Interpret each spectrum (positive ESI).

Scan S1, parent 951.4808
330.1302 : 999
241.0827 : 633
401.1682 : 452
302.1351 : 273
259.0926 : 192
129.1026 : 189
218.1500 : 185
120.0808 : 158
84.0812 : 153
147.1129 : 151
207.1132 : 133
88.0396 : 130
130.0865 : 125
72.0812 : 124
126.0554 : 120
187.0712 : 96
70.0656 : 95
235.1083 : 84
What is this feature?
Small ions: 147.1129 C6H15N2O2+, 130.0865 C6H12NO2+, 126.0554 C6H8NO2+, 120.0808 C8H10N+, 88.0396 C3H6NO2+, 84.0812 C5H10N+, 72.0812 C4H10N+, 70.0656 C4H8N+. Commonly read as 120.0808 (phenylalanine immonium), 84.0812 (lysine or pipecolate immonium), though other structures fit. No confident formula. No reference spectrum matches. Retention time: 167 s.

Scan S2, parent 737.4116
86.0967 : 999 <C5H12N+>
120.0810 : 745 <C8H10N+>
70.0656 : 676 <C4H8N+>
127.0869 : 484 <C6H11N2O+>
72.0812 : 424 <C4H10N+>
185.1652 : 400 <C10H21N2O+>
213.1601 : 369 <C11H21N2O2+>
136.0761 : 313 <C8H10NO+>
84.0446 : 236 <C4H6NO+>
175.0905 : 215
101.0710 : 187 <C4H9N2O+>
84.0811 : 180 <C5H10N+>
342.2025 : 151 <C16H28N3O5+>
243.1342 : 145 <C11H19N2O4+>
110.0713 : 144 <C5H8N3+>
129.1024 : 142
203.0858 : 117 <C16H11+>
104.0532 : 116
Best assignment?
Ion formula probably C35H57N6O11+. A better scan would help confirm this. Retention time: 182 s.

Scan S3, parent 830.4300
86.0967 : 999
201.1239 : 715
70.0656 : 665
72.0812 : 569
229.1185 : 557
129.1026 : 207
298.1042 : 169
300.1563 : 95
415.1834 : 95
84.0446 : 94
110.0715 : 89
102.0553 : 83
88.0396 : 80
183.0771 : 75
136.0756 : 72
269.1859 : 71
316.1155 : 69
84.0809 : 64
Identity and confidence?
Small ions: 110.0715 C5H8N3+, 102.0553 C4H8NO2+, 88.0396 C3H6NO2+, 86.0967 C5H12N+, 84.0809 C5H10N+, 84.0446 C4H6NO+, 72.0812 C4H10N+, 70.0656 C4H8N+. Commonly read as 86.0967 (leucine or isoleucine immonium), 70.0656 (proline immonium), though other structures fit. No confident formula. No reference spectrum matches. Retention time: 172 s.

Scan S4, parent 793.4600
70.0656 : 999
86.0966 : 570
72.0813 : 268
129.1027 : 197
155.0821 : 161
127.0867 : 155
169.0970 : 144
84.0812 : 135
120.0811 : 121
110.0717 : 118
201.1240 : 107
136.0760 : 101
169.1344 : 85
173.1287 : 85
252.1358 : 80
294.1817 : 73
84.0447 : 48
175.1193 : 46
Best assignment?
Small ions: 173.1287 C8H17N2O2+, 169.1344 C9H17N2O+, 155.0821 C7H11N2O2+, 136.0760 C8H10NO+, 127.0867 C6H11N2O+, 120.0811 C8H10N+, 110.0717 C5H8N3+, 86.0966 C5H12N+, 84.0812 C5H10N+, 72.0813 C4H10N+, 70.0656 C4H8N+. Commonly read as 86.0966 (leucine or isoleucine immonium), 70.0656 (proline immonium), though other structures fit. No confident formula. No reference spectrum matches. Retention time: 185 s.

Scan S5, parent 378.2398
120.0811 : 999 <C8H10N+>
86.0967 : 814 <C5H12N+>
72.0812 : 513 <C4H10N+>
185.1653 : 409 <C10H21N2O+>
70.0656 : 233 <C4H8N+>
159.0921 : 216 <C10H11N2+>
213.1603 : 151 <C11H21N2O2+>
84.0810 : 136 <C5H10N+>
121.0844 : 135
361.2004 : 134
110.0715 : 106 <C5H8N3+>
129.1027 : 75
279.1706 : 53 <C15H23N2O3+ loss of C5H9NO>
84.0446 : 53 <C4H6NO+>
147.1132 : 51 <C6H15N2O2+>
219.1492 : 44 <C13H19N2O+>
166.0864 : 44 <C9H12NO2+>
136.0760 : 42 <C8H10NO+>
Best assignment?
Tentatively Val-Ile-Phe, CCC(C)C(NC(=O)C(N)C(C)C)C(=O)NC(Cc1ccccc1)C(=O)O or a related isomer (C20H31N3O4, [M+H]+). Retention time: 185 s.
Ranked candidates for C20H31N3O4 [M+H]+: Val-Leu-Phe, CC(C)CC(NC(=O)C(N)C(C)C)C(=O)NC(Cc1ccccc1)C(=O)O, p=0.19 | Val-Ile-Phe, CCC(C)C(NC(=O)C(N)C(C)C)C(=O)NC(Cc1ccccc1)C(=O)O, p=0.08 | not listed, p=0.73

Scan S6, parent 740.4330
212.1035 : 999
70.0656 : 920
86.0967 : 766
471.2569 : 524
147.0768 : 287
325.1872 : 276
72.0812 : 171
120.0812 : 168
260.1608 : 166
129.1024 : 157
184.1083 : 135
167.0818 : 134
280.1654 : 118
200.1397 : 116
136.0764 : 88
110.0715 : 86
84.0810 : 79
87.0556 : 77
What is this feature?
Small ions: 167.0818 C8H11N2O2+, 147.0768 C5H11N2O3+, 136.0764 C8H10NO+, 120.0812 C8H10N+, 110.0715 C5H8N3+, 87.0556 C3H7N2O+, 86.0967 C5H12N+, 84.0810 C5H10N+, 72.0812 C4H10N+, 70.0656 C4H8N+. Commonly read as 120.0812 (phenylalanine immonium), 86.0967 (leucine or isoleucine immonium), 70.0656 (proline immonium), though other structures fit. No confident formula. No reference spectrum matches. Retention time: 181 s.

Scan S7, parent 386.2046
86.0967 : 999 <C5H12N+>
386.2063 : 888 <C19H29N3NaO4+ (precursor)>
70.0656 : 452 <C4H8N+>
120.0810 : 286 <C8H10N+>
84.0811 : 273 <C5H10N+>
72.0812 : 240 <C4H10N+>
129.1024 : 213
110.0716 : 157 <C5H8N3+>
84.0447 : 156 <C4H6NO+>
88.0396 : 93 <C3H6NO2+>
130.0863 : 80 <C6H12NO2+>
102.0551 : 78 <C4H8NO2+>
201.1239 : 75 <C9H17N2O3+>
74.0603 : 60 <C3H8NO+>
56.0499 : 56 <C3H6N+>
69.0702 : 55 <C5H9+>
295.1491 : 55
175.1190 : 52
Identity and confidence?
Ion formula probably C19H29N3NaO4+. Another ion of the same compound would help confirm this. Retention time: 180 s.

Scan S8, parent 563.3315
110.0715 : 999 <C5H8N3+>
86.0967 : 890 <C5H12N+>
70.0656 : 552 <C4H8N+>
251.1507 : 407 <C12H19N4O2+>
223.1558 : 334 <C11H19N4O+>
120.0810 : 239 <C8H10N+>
361.1986 : 236 <C17H25N6O3+>
72.0812 : 230 <C4H10N+>
84.0810 : 166 <C5H10N+>
178.1341 : 147 <C10H16N3+>
129.1025 : 135
84.0447 : 119 <C4H6NO+>
563.3295 : 119 <C26H43N8O6+ (precursor)>
102.0552 : 113 <C4H8NO2+>
242.1505 : 103 <C11H20N3O3+>
136.0761 : 102 <C8H10NO+>
209.1041 : 96 <C9H13N4O2+>
322.1872 : 96 <C15H24N5O3+>
What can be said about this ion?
Ion formula probably C26H43N8O6+. Another ion of the same compound would help confirm this. Retention time: 184 s.

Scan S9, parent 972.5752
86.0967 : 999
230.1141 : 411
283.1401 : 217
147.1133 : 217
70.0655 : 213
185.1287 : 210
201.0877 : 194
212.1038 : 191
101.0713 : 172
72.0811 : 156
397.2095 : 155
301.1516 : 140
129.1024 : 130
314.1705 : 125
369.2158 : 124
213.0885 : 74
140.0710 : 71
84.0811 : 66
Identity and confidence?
Small ions: 147.1133 C6H15N2O2+, 140.0710 C7H10NO2+, 101.0713 C4H9N2O+, 86.0967 C5H12N+, 84.0811 C5H10N+, 72.0811 C4H10N+, 70.0655 C4H8N+. Commonly read as 86.0967 (leucine or isoleucine immonium), 70.0655 (proline immonium), though other structures fit. No confident formula. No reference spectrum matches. Retention time: 178 s.

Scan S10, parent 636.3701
636.3711 : 999 <C28H51N7NaO8+ (precursor)>
523.2864 : 438
424.2177 : 419
70.0656 : 389 <C4H8N+>
86.0967 : 383 <C5H12N+>
120.0810 : 353 <C8H10N+>
72.0812 : 320 <C4H10N+>
353.1801 : 236
84.0811 : 140 <C5H10N+>
110.0714 : 138 <C5H8N3+>
378.2119 : 127
477.2817 : 127
129.1027 : 117
307.1737 : 107
84.0448 : 84 <C4H6NO+>
230.0773 : 82
101.0712 : 67 <C4H9N2O+>
335.1690 : 66
Which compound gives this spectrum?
C28H51N7NaO8+; most likely C28H51N7O8 as [M+Na]+. No structure assigned. Another ion of the same compound would help confirm this. Retention time: 179 s.

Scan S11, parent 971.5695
70.0656 : 999 <C4H8N+>
86.0966 : 615 <C5H12N+>
185.0928 : 502 <C8H13N2O3+>
72.0812 : 300 <C4H10N+>
120.0809 : 267 <C8H10N+>
280.1653 : 264 <C14H22N3O3+>
167.0822 : 261 <C8H11N2O2+>
84.0811 : 230 <C5H10N+>
219.1503 : 191 <C13H19N2O+>
247.1449 : 157 <C14H19N2O2+>
298.1775 : 157
157.0977 : 145 <C7H13N2O2+>
112.0872 : 67 <C5H10N3+>
397.2467 : 65
110.0714 : 60 <C5H8N3+>
129.1023 : 60
116.0706 : 56 <C5H10NO2+>
115.0867 : 56 <C5H11N2O+>
Best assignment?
Ion formula probably C46H75N12O11+. Retention time: 184 s.

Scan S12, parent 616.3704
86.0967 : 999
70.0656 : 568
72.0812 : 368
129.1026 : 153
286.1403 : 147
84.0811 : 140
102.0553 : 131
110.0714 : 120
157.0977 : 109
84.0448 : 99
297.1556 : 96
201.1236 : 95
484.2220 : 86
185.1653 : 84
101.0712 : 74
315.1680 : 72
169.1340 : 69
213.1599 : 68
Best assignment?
Small ions: 169.1340 C9H17N2O+, 157.0977 C7H13N2O2+, 110.0714 C5H8N3+, 102.0553 C4H8NO2+, 101.0712 C4H9N2O+, 86.0967 C5H12N+, 84.0811 C5H10N+, 84.0448 C4H6NO+, 72.0812 C4H10N+, 70.0656 C4H8N+. Commonly read as 70.0656 (proline immonium), though other structures fit. No confident formula. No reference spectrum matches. Retention time: 171 s.

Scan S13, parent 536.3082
86.0967 : 999 <C5H12N+>
120.0810 : 873 <C8H10N+>
233.1655 : 467 <C14H21N2O+>
70.0656 : 427 <C4H8N+>
101.0712 : 317 <C4H9N2O+>
261.1600 : 302 <C15H21N2O2+>
72.0812 : 287 <C4H10N+>
84.0447 : 266 <C4H6NO+>
159.0770 : 204 <C6H11N2O3+>
129.1024 : 148
277.1182 : 136 <C14H17N2O4+>
110.0715 : 134 <C5H8N3+>
197.1288 : 133 <C10H17N2O2+>
215.1396 : 132 <C10H19N2O3+>
84.0811 : 124 <C5H10N+>
102.0552 : 120 <C4H8NO2+>
205.1186 : 119 <C8H17N2O4+>
276.1313 : 115 <C9H18N5O5+>
Best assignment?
C26H42N5O7+; most likely C26H41N5O7 as [M+H]+. No structure assigned. Retention time: 175 s.

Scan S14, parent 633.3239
86.0967 : 999 <C5H12N+>
70.0656 : 800 <C4H8N+>
72.0812 : 415 <C4H10N+>
316.1290 : 297 <C16H18N3O4+>
120.0811 : 244 <C8H10N+>
84.0812 : 207 <C5H10N+>
84.0446 : 205 <C4H6NO+>
129.1024 : 201
159.0918 : 194 <C10H11N2+>
110.0714 : 180 <C5H8N3+>
216.1019 : 179 <C13H14NO2+>
130.0652 : 149 <C9H8N+>
102.0551 : 148 <C4H8NO2+>
101.0713 : 134 <C4H9N2O+>
136.0759 : 121 <C8H10NO+>
229.1548 : 118 <C11H21N2O3+>
201.1240 : 110 <C9H17N2O3+>
415.1994 : 102 <C21H27N4O5+>
What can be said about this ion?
C30H45N6O9+; most likely C30H44N6O9 as [M+H]+. No structure assigned. A better scan would help confirm this. Retention time: 180 s.

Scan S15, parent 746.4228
159.0922 : 999 <C10H11N2+>
86.0967 : 758 <C5H12N+>
226.1192 : 680 <C10H16N3O3+>
72.0812 : 670 <C4H10N+>
390.2145 : 426
204.1348 : 419 <C8H18N3O3+>
70.0656 : 384 <C4H8N+>
129.1025 : 354
84.0810 : 326 <C5H10N+>
244.1297 : 295 <C10H18N3O4+>
746.4213 : 290 <C35H56N9O9+ (precursor)>
329.2187 : 279 <C15H29N4O4+>
147.1131 : 193 <C6H15N2O2+>
143.1184 : 186 <C7H15N2O+>
169.0976 : 168 <C8H13N2O2+>
187.1081 : 162 <C8H15N2O3+>
130.0865 : 132 <C6H12NO2+>
130.0652 : 123 <C9H8N+>
Which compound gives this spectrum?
C35H56N9O9+; most likely C35H55N9O9 as [M+H]+. No structure assigned. Retention time: 167 s.

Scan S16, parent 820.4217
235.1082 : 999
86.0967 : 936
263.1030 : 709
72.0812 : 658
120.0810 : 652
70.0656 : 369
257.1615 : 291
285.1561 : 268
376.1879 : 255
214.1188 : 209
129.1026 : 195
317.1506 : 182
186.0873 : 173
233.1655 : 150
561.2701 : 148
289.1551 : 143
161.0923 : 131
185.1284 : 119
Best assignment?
Small ions: 161.0923 C6H13N2O3+, 120.0810 C8H10N+, 86.0967 C5H12N+, 72.0812 C4H10N+, 70.0656 C4H8N+. Commonly read as 120.0810 (phenylalanine immonium), 86.0967 (leucine or isoleucine immonium), 70.0656 (proline immonium), though other structures fit. No confident formula. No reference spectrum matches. Retention time: 184 s.

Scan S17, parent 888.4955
72.0812 : 999 <C4H10N+>
159.0921 : 899 <C10H11N2+>
86.0967 : 619 <C5H12N+>
204.1348 : 607 <C8H18N3O3+>
390.2151 : 500
129.1025 : 398
84.0811 : 278 <C5H10N+>
269.1255 : 274
211.1446 : 255 <C11H19N2O2+>
147.1132 : 235 <C6H15N2O2+>
143.0818 : 224 <C6H11N2O2+>
258.1450 : 212 <C11H20N3O4+>
198.0874 : 196 <C8H12N3O3+>
130.0866 : 195 <C6H12NO2+>
226.1191 : 189 <C10H16N3O3+>
287.1360 : 188
70.0656 : 168 <C4H8N+>
242.1507 : 160 <C11H20N3O3+>
Annotation?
Ion formula probably C41H66N11O11+. Retention time: 168 s.

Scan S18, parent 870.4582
70.0656 : 999 <C4H8N+>
398.1678 : 403
213.0873 : 357 <C9H13N2O4+>
287.1356 : 292 <C11H19N4O5+>
86.0967 : 218 <C5H12N+>
270.1095 : 178
186.0882 : 130 <C7H12N3O3+>
628.3286 : 117
185.0928 : 116 <C8H13N2O3+>
497.2363 : 95
101.0710 : 93 <C4H9N2O+>
215.1398 : 93 <C10H19N2O3+>
72.0813 : 92 <C4H10N+>
269.1243 : 86
84.0447 : 79 <C4H6NO+>
469.2429 : 73
243.1346 : 64 <C11H19N2O4+>
183.1133 : 62 <C9H15N2O2+>
What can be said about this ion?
C38H64N9O14+; most likely C38H63N9O14 as [M+H]+. No structure assigned. Likely class: Polypeptides. Retention time: 179 s.

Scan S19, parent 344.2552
86.0967 : 999 <C5H12N+>
185.1653 : 472 <C10H21N2O+>
72.0812 : 466 <C4H10N+>
213.1603 : 178 <C11H21N2O2+>
70.0656 : 121 <C4H8N+>
199.1808 : 117 <C11H23N2O+>
120.0810 : 64 <C8H10N+>
245.1865 : 61 <C12H25N2O3+ loss of C5H9NO>
227.1760 : 46 <C12H23N2O2+>
84.0811 : 41 <C5H10N+>
What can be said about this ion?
Tentatively Val-Leu-Ile, CCC(C)C(NC(=O)C(CC(C)C)NC(=O)C(N)C(C)C)C(=O)O or a related isomer (C17H33N3O4, [M+H]+). Retention time: 168 s.
Ranked candidates for C17H33N3O4 [M+H]+: Val-Ile-Ile, CCC(C)C(NC(=O)C(NC(=O)C(N)C(C)C)C(C)CC)C(=O)O, p=0.06 | Val-Ile-Leu, CCC(C)C(NC(=O)C(N)C(C)C)C(=O)NC(CC(C)C)C(=O)O, p=0.04 | Val-Leu-Ile, CCC(C)C(NC(=O)C(CC(C)C)NC(=O)C(N)C(C)C)C(=O)O, p=0.03 | not listed, p=0.87

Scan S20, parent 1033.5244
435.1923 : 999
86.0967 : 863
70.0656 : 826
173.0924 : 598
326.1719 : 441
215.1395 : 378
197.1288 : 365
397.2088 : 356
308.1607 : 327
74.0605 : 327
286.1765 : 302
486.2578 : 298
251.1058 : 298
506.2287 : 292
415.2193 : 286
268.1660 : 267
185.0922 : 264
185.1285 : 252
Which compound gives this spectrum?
Small ions: 173.0924 C7H13N2O3+, 86.0967 C5H12N+, 74.0605 C3H8NO+, 70.0656 C4H8N+. Commonly read as 86.0967 (leucine or isoleucine immonium), 70.0656 (proline immonium), though other structures fit. No confident formula. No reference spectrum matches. Retention time: 185 s.

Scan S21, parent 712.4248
70.0656 : 999 <C4H8N+>
284.1244 : 912 <C12H18N3O5+>
155.0819 : 801 <C7H11N2O2+>
486.2568 : 691 <C21H36N5O8+>
86.0967 : 547 <C5H12N+>
397.2094 : 308
127.0869 : 136 <C6H11N2O+>
369.2141 : 134
72.0812 : 130 <C4H10N+>
256.1296 : 119 <C11H18N3O4+>
203.1397 : 100 <C9H19N2O3+>
487.2595 : 93
102.0553 : 90 <C4H8NO2+>
243.1344 : 83 <C11H19N2O4+>
197.1289 : 81 <C10H17N2O2+>
300.1562 : 77
110.0716 : 70 <C5H8N3+>
215.1397 : 70 <C10H19N2O3+>
Best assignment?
C33H58N7O10+; most likely C33H57N7O10 as [M+H]+. No structure assigned. Retention time: 183 s.

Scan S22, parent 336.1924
86.0967 : 999 <C5H12N+>
143.1183 : 906 <C7H15N2O+>
120.0811 : 576 <C8H10N+>
166.0867 : 310 <C9H12NO2+>
70.0656 : 251 <C4H8N+>
171.1132 : 159 <C8H15N2O2+>
84.0811 : 154 <C5H10N+>
136.0759 : 140 <C8H10NO+>
72.0812 : 126 <C4H10N+>
110.0716 : 92 <C5H8N3+>
84.0448 : 77 <C4H6NO+>
129.1027 : 73
201.1240 : 49 <C9H17N2O3+>
173.0931 : 45 <C7H13N2O3+>
121.0846 : 44
177.1028 : 42 <C10H13N2O+>
88.0396 : 40 <C3H6NO2+>
Annotation?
Tentatively Gly-Leu-Phe, CC(C)CC(NC(=O)CN)C(=O)NC(Cc1ccccc1)C(=O)O or a related isomer (C17H25N3O4, [M+H]+). Retention time: 177 s.
Ranked candidates for C17H25N3O4 [M+H]+: Gly-Ile-Phe, CCC(C)C(NC(=O)CN)C(=O)NC(Cc1ccccc1)C(=O)O, p=0.22 | Gly-Leu-Phe, CC(C)CC(NC(=O)CN)C(=O)NC(Cc1ccccc1)C(=O)O, p=0.19 | not listed, p=0.59

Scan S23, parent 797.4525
212.1034 : 999 <C9H14N3O3+>
471.2572 : 661
72.0812 : 580 <C4H10N+>
70.0656 : 539 <C4H8N+>
86.0967 : 351 <C5H12N+>
325.1876 : 305
214.1190 : 299 <C9H16N3O3+>
147.0767 : 282 <C5H11N2O3+>
260.1609 : 206 <C11H22N3O4+>
184.1084 : 106 <C8H14N3O2+>
200.1398 : 100 <C9H18N3O2+>
280.1655 : 98 <C14H22N3O3+>
167.0819 : 97 <C8H11N2O2+>
130.0500 : 74 <C5H8NO3+>
472.2600 : 69
651.3865 : 57
183.1134 : 54 <C9H15N2O2+>
87.0555 : 52 <C3H7N2O+>
Which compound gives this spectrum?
C35H61N10O11+; most likely C35H60N10O11 as [M+H]+. No structure assigned. Retention time: 180 s.

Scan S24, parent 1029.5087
251.1218 : 999
70.0656 : 753 <C4H8N+>
120.0811 : 731 <C8H10N+>
446.2620 : 630
279.1165 : 550
104.0530 : 467 <C4H10NS+>
129.1024 : 406
248.1613 : 402
206.1004 : 357
288.1340 : 309
181.0979 : 300
147.1131 : 290 <C6H15N2O2+>
130.0866 : 200 <C6H12NO2+>
84.0812 : 189 <C5H10N+>
230.1505 : 185 <C10H20N3O3+>
282.1454 : 183
171.1133 : 180 <C8H15N2O2+>
350.1543 : 171
Identity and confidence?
Ion formula probably C48H73N10O13S+. Retention time: 176 s.
Ranked candidates for C48H72N10O13S [M+H]+: CSCCC(N)C(=O)NC(Cc1ccccc1)C(=O)NC(C)C(=O)NC(CO)C(=O)NC(Cc1ccccc1)C(=O)N1CCCC1C(=O)NC(C(=O)NC(C(=O)NC(CCCCN)C(=O)O)C(C)O)C(C)O (in silico), p=0.12 | not listed, p=0.88

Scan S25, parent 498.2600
70.0656 : 999 <C4H8N+>
177.0550 : 782 <C10H9O3+>
86.0967 : 729 <C5H12N+>
234.1129 : 394 <C13H16NO3+>
72.0812 : 375 <C4H10N+>
322.2130 : 340 <C17H28N3O3+>
498.2609 : 249 <C27H36N3O6+ (precursor)>
127.0505 : 247 <C5H7N2O2+>
120.0811 : 210 <C8H10N+>
84.0811 : 208 <C5H10N+>
110.0716 : 186 <C5H8N3+>
129.1025 : 166
145.0286 : 161 <C9H5O2+>
136.0760 : 138 <C8H10NO+>
215.1398 : 126 <C10H19N2O3+>
212.1037 : 124 <C9H14N3O3+>
147.1133 : 118 <C6H15N2O2+>
101.0713 : 106 <C4H9N2O+>
What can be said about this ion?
Tentatively COc1cc(C=CC(=O)NCCCCN(CCCN)C(=O)C=Cc2ccc(O)c(OC)c2)ccc1O or a related isomer (C27H35N3O6, [M+H]+). Retention time: 181 s.
Ranked candidates for C27H35N3O6 [M+H]+: Di-feruloyl-spermidine, COc1cc(C=CC(=O)NCCCCNCCCNC(=O)C=Cc2ccc(O)c(OC)c2)ccc1O, p=0.12 | COc1cc(C=CC(=O)NCCCN(CCCCN)C(=O)C=Cc2ccc(O)c(OC)c2)ccc1O, p=0.05 | COc1cc(C=CC(=O)NCCCCN(CCCN)C(=O)C=Cc2ccc(O)c(OC)c2)ccc1O, p=0.04 | not listed, p=0.79

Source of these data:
Organism: Mus musculus
Mass spectrometer: Q Exactive
Preparation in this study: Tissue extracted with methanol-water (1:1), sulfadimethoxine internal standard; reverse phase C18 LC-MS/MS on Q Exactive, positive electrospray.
Extract: methanol-water (1:1)
Material: ileum
Method: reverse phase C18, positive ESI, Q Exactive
Title: ABX 3D Mouse Plates 1-16
Repository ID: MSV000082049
